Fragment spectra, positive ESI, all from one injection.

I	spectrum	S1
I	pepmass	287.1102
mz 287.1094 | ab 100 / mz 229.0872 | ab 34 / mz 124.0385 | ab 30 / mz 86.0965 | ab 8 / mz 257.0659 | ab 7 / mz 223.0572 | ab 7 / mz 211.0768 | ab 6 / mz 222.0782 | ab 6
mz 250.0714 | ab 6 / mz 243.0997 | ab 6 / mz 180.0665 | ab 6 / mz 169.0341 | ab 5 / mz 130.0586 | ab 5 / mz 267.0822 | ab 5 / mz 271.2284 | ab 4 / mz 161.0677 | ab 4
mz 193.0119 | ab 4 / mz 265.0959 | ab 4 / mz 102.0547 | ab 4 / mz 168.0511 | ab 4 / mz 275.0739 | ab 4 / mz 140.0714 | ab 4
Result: By mass alone: 102.0547 C4H8NO2+, 86.0965 C5H12N+. Often a marker: 86.0965 (leucine or isoleucine immonium); isomers are possible. RT 0.7 min.

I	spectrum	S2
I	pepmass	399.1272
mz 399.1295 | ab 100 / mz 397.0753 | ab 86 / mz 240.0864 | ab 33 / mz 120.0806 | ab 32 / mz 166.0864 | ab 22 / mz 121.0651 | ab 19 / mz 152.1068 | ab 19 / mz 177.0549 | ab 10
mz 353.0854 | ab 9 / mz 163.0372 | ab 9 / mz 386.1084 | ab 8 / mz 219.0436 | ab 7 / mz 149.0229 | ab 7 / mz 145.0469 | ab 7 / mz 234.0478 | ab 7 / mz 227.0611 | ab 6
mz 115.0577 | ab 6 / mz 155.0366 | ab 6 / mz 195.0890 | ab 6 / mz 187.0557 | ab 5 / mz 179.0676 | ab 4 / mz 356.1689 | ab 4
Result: Neutral losses: C2H6O to 353.0854. By mass alone: 121.0651 C8H9O+, 120.0806 C8H10N+. Often a marker: 120.0806 (phenylalanine immonium); isomers are possible. RT 0.7 min.

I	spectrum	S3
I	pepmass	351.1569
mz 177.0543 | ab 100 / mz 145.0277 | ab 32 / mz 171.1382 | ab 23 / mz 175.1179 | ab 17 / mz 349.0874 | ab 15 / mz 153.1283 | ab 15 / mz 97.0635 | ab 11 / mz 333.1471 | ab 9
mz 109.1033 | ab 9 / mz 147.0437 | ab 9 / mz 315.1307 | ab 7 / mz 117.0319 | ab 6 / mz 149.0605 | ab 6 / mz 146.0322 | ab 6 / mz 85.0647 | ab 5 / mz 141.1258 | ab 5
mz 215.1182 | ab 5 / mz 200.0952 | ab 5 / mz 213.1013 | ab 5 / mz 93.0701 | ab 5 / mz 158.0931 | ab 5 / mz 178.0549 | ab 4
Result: By mass alone: 171.1382 C10H19O2+, 85.0647 C5H9O+. RT 1.5 min.

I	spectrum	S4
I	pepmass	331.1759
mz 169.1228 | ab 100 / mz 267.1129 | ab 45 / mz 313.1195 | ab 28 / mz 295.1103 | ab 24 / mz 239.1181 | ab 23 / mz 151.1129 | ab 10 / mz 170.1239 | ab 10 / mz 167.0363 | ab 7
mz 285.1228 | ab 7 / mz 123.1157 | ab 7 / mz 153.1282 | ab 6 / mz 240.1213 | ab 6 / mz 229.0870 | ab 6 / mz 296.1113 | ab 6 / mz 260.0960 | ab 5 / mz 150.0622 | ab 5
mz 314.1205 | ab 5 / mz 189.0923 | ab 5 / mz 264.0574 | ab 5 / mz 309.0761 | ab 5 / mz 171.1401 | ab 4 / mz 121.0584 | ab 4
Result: Neutral losses: C6H10O5 to 169.1228, C6H12O6 to 151.1129. By mass alone: 169.1228 C10H17O2+, 153.1282 C10H17O+. RT 1.9 min.

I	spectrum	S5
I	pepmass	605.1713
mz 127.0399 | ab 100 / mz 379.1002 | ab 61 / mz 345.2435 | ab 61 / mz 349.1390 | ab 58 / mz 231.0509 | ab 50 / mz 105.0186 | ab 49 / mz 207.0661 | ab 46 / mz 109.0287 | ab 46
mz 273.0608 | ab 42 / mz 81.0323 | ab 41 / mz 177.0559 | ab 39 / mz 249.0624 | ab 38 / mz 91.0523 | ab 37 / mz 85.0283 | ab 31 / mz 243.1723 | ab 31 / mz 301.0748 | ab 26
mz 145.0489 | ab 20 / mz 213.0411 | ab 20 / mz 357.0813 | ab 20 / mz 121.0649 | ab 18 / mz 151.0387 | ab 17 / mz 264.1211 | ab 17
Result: By mass alone: 121.0649 C8H9O+, 109.0287 C6H5O2+, 105.0186 C3H5O4+, 85.0283 C4H5O2+. RT 2.1 min.

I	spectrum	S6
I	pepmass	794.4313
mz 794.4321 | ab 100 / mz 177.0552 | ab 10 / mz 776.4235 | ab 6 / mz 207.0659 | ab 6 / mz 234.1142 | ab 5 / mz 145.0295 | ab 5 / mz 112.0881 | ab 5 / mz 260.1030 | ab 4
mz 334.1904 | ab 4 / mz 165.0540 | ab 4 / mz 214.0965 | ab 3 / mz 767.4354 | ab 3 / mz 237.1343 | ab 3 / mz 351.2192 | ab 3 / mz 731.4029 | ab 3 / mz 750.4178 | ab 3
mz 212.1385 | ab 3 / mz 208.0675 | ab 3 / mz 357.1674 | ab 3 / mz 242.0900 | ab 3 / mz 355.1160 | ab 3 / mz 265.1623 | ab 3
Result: Neutral losses: H2O to 776.4235. RT 2.6 min.

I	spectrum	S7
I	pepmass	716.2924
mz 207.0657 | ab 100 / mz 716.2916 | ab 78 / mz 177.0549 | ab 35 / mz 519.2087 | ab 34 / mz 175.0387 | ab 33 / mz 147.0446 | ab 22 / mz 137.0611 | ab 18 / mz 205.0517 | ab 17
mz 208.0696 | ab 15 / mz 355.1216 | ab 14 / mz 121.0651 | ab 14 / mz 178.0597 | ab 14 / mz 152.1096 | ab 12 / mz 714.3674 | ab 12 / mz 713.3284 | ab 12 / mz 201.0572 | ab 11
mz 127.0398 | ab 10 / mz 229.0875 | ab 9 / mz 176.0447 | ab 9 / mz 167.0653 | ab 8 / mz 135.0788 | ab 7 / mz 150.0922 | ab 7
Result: Best ion formula, uncertain: C36H46NO14+. (p = 0.71). RT 2.6 min.
Peak assignments: 716.2916 = precursor; 519.2087 = C23H35O13+ (loss of C13H11NO); 355.1216 = C23H17NO3+•; 207.0657 = C11H11O4+; 177.0549 = C10H9O3+; 175.0387 = C10H7O3+; 150.0922 = C9H12NO+; 147.0446 = C9H7O2+; 127.0398 = C6H7O3+; 121.0651 = C8H9O+

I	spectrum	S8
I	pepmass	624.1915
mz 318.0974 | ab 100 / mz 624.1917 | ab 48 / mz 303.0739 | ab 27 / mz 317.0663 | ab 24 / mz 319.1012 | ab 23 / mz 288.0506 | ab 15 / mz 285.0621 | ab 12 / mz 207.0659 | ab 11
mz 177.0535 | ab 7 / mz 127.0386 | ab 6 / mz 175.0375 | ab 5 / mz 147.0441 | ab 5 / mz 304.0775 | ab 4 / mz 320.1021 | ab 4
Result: Best ion formula, uncertain: C28H34NO15+. (p = 0.81). RT 3.1 min.
Peak assignments: 624.1917 = precursor; 318.0974 = C16H16NO6+; 317.0663 = C16H13O7+; 303.0739 = C15H13NO6+•; 288.0506 = C14H10NO6+; 285.0621 = C15H11NO5+•; 207.0659 = C11H11O4+; 147.0441 = C9H7O2+; 127.0386 = C6H7O3+

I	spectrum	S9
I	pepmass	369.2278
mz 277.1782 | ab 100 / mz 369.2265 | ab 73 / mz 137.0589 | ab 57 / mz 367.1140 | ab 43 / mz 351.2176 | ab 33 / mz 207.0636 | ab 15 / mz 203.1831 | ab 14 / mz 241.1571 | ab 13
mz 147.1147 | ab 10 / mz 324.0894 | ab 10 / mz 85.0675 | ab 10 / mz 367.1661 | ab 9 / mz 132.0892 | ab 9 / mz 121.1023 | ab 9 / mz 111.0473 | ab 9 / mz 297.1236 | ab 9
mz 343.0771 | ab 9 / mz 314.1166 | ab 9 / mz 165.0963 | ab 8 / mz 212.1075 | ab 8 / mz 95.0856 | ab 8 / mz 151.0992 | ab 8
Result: Neutral losses: H2O to 351.2176. By mass alone: 95.0856 C7H11+. RT 4.8 min.

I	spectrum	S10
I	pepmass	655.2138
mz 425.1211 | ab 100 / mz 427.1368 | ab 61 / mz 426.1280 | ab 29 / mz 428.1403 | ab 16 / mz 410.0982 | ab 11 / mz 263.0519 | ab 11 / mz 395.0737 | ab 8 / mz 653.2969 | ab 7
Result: Candidate ion formulas, none certain: C32H35N2O13+ (score 0.18, explains 87%). RT 5.1 min.

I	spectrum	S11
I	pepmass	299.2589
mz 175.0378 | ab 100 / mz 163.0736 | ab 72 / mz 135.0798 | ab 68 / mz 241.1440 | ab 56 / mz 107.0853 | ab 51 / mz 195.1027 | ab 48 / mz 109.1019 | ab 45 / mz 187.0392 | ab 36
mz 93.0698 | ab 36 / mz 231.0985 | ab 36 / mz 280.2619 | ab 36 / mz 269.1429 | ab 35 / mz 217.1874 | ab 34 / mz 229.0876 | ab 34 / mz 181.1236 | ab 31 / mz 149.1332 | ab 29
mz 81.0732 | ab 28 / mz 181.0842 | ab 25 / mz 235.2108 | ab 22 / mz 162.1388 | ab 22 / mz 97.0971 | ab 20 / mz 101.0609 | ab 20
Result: Best ion formula, uncertain: C18H35O3+. RT 6.3 min.

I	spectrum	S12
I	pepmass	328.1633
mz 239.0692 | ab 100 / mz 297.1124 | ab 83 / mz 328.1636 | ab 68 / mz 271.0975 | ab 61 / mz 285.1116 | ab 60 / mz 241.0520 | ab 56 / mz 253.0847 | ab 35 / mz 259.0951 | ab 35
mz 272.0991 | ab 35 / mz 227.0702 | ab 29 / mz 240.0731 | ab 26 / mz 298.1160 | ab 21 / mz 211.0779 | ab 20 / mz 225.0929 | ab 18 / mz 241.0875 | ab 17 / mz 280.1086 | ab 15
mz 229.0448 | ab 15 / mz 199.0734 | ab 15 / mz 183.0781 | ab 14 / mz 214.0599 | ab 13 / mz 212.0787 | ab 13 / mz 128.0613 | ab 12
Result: Probably not a sample metabolite as such: calcium adduct ion, CaC15H30NO2S+. (p = 0.56). RT 6.4 min.

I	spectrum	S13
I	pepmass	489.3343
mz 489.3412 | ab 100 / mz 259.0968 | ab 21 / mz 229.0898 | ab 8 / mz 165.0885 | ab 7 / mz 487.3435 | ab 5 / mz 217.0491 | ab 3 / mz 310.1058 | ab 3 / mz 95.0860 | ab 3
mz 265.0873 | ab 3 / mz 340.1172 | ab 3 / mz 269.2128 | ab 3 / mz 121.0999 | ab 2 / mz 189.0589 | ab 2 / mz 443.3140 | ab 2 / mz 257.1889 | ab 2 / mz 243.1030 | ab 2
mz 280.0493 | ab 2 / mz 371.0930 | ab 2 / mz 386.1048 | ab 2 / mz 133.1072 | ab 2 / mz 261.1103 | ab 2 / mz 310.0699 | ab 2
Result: By mass alone: 95.0860 C7H11+. RT 6.7 min.

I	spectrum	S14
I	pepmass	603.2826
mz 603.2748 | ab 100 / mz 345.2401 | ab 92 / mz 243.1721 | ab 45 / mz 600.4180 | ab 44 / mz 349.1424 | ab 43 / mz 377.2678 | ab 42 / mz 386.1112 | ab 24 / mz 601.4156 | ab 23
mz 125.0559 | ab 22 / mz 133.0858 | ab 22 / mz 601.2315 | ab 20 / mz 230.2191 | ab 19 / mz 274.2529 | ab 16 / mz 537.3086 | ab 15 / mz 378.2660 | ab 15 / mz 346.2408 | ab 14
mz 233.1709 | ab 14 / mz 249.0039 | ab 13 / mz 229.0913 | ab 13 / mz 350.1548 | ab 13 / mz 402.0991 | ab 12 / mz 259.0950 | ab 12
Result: By mass alone: 133.0858 C6H13O3+. Often a marker: 133.0858 (polyethylene glycol unit); isomers are possible. RT 7.0 min.

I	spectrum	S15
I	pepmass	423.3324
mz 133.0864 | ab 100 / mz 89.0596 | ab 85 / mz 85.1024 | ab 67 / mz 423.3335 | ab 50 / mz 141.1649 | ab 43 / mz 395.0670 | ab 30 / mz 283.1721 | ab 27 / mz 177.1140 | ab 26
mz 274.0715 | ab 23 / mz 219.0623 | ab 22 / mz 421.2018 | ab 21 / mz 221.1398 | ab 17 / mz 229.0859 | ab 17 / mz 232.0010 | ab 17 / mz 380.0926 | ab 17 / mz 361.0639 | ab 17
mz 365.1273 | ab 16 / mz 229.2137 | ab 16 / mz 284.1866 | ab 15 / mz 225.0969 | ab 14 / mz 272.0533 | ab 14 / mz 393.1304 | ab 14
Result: By mass alone: 133.0864 C6H13O3+, 89.0596 C4H9O2+. Often a marker: 133.0864 (polyethylene glycol unit), 89.0596 (polyethylene glycol unit); isomers are possible. RT 7.0 min.

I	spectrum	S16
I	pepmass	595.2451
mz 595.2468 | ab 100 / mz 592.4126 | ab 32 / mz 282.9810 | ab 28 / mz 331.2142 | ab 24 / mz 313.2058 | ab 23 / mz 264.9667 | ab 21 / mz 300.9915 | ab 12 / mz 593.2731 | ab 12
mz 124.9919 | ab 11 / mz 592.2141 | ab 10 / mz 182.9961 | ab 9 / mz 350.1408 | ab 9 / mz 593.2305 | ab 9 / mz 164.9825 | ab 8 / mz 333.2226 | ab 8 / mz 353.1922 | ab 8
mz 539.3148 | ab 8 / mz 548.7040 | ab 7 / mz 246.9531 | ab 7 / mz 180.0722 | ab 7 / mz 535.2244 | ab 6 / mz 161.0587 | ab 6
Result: Neutral losses: C2H4O2 to 535.2244. RT 7.3 min.

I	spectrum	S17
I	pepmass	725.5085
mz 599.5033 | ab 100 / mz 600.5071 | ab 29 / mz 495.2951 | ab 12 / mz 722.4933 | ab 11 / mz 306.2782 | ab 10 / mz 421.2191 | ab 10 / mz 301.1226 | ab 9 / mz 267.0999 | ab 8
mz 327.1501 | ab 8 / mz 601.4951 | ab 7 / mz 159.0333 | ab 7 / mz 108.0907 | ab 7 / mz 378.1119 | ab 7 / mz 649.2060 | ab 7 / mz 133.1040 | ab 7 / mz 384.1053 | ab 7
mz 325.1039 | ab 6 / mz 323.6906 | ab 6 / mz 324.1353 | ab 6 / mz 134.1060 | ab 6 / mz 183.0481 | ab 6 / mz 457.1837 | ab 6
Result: Likely 1-palmitoyl-2-oleoyl-glycero-3-phosphoethanol, CCCCCCCCC=CCCCCCCCC(=O)OC(COC(=O)CCCCCCCCCCCCCCC)COP(=O)(O)OCC or a close isomer (C39H75O8P, [M+Na]+). (p = 0.75). RT 9.6 min.
Ranked candidates for C39H75O8P [M+Na]+: 43% 1-palmitoyl-2-oleoyl-glycero-3-phosphoethanol, CCCCCCCCC=CCCCCCCCC(=O)OC(COC(=O)CCCCCCCCCCCCCCC)COP(=O)(O)OCC; 57% none of these
Peak assignments: 599.5033 = C37H68NaO4+ (loss of C2H7O4P)

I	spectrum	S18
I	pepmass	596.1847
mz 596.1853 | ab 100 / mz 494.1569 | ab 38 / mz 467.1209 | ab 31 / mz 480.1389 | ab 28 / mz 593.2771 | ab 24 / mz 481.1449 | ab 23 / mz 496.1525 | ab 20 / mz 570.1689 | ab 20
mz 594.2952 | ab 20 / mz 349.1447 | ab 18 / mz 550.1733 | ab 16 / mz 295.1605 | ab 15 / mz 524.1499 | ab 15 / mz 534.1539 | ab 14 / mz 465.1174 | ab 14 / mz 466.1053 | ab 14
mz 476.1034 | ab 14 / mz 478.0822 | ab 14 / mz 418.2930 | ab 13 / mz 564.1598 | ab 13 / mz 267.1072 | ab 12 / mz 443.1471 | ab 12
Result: Neutral losses: CH4O to 564.1598. RT 10.4 min.

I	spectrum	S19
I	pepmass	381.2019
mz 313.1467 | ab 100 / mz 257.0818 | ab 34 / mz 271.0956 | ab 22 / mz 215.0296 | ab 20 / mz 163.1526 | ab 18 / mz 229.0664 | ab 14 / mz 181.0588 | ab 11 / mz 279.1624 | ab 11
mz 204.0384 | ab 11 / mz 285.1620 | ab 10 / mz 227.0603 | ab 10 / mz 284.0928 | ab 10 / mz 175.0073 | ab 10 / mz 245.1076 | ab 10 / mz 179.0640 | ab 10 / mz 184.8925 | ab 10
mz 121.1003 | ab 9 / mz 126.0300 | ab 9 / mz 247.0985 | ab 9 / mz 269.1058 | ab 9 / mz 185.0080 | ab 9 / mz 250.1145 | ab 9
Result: Best ion formula, uncertain: C22H30NaO4+. This scan alone may not settle the call. Some main peaks are unassigned, so the spectrum may be mixed. RT 10.9 min.

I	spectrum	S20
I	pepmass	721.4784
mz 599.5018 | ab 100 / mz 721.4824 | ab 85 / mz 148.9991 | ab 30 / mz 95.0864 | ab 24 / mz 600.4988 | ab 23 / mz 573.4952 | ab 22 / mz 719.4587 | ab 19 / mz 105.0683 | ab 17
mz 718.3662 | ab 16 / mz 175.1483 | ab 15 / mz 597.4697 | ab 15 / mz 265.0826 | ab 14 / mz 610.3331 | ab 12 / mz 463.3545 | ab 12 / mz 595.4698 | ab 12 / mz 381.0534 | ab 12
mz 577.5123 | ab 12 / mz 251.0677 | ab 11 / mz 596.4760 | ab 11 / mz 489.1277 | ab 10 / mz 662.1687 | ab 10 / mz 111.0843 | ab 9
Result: Best ion formula, uncertain: C39H71NaO8P+. (p = 0.58). RT 11.0 min.
Ranked candidates for C39H71O8P [M+Na]+: 4% CCCC=CCC=CCCCCCCCC(=O)OC(COC(=O)CCCCCCCC=CCCCCCCCC)COP(=O)(O)OCC; 4% CCCCC=CCCCCCCCC(=O)OCC(COP(=O)(O)OCC)OC(=O)CCCCCCCCCC=CCC=CCCCCC; 4% CCCC=CCCCCCCCC(=O)OCC(COP(=O)(O)OCC)OC(=O)CCCCCCCCCC=CCC=CCCCCCC; 88% none of these
Peak assignments: 721.4824 = precursor; 599.5018 = C37H68NaO4+ (loss of C2H3O4P); 175.1483 = C13H19+; 95.0864 = C7H11+

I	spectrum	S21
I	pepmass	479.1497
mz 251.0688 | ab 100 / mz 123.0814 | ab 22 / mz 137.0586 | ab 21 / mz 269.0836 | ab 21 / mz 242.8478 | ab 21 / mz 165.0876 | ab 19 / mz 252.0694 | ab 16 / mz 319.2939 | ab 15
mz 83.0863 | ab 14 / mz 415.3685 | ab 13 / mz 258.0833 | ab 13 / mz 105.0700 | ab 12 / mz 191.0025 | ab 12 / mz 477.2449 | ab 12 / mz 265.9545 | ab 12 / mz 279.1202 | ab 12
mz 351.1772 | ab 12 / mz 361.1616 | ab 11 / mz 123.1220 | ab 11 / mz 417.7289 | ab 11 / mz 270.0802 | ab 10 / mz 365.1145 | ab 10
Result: By mass alone: 105.0700 C8H9+, 83.0863 C6H11+. RT 11.8 min.

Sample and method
Organism: Citrus sinensis
Acquired on: maXis 4G
Study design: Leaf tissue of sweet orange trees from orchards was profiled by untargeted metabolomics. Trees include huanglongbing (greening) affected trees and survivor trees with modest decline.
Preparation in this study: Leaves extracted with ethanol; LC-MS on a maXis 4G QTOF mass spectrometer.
Extract: ethanol
Method: maXis 4G LC-MS
Material: leaf
Study: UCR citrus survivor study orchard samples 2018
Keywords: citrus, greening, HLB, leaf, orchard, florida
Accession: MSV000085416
